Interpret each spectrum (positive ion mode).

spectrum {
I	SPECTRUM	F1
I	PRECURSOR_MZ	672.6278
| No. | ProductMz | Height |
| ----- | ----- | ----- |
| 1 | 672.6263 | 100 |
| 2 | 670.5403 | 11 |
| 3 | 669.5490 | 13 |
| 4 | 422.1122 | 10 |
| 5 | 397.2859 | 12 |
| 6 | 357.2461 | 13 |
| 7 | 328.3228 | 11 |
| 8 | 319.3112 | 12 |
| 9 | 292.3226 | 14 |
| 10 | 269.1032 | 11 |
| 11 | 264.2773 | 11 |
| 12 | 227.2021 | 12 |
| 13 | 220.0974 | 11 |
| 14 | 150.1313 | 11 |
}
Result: Ion formula C42H83NNaO3+; adduct and structure open. This ion alone may not settle the call. RT = 12.7 min

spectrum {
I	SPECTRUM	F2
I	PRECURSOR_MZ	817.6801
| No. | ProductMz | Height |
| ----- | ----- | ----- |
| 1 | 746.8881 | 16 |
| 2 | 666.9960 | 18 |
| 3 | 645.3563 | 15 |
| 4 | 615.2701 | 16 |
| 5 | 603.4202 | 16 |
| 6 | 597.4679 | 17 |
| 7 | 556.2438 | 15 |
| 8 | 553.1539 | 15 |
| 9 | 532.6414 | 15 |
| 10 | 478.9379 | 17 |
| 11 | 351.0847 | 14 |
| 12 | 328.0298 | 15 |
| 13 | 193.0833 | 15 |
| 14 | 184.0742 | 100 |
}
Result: A weak lead: PC O-38:2, C46H90NO7P, [M+NH4]+. Much of the strong signal is not assigned to this ion. RT = 13.5 min

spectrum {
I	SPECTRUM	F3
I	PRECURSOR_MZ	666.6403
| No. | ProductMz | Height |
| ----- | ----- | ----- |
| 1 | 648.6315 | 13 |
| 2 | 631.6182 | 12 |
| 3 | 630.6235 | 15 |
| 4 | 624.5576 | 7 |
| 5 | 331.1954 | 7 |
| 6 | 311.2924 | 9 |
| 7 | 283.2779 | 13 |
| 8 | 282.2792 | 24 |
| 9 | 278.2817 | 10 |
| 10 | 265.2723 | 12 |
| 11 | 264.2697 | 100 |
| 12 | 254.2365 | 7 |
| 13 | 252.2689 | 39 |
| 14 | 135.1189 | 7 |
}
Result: Probably Cer 42:1;O3, C42H83NO4, as [M+H]+. (p = 0.74). RT = 13.0 min.
Peak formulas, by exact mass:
648.6315 C42H82NO3+ (H2O lost)
282.2792 C18H36NO+
252.2689 C17H34N+

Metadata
Species: Homo sapiens sputum microbiota with fermented food microbes
Acquired on: maXis
Material: cystic fibrosis sputum
Treatment: co-culture with fermented food FF5
Title: CF Sputum vs. Food
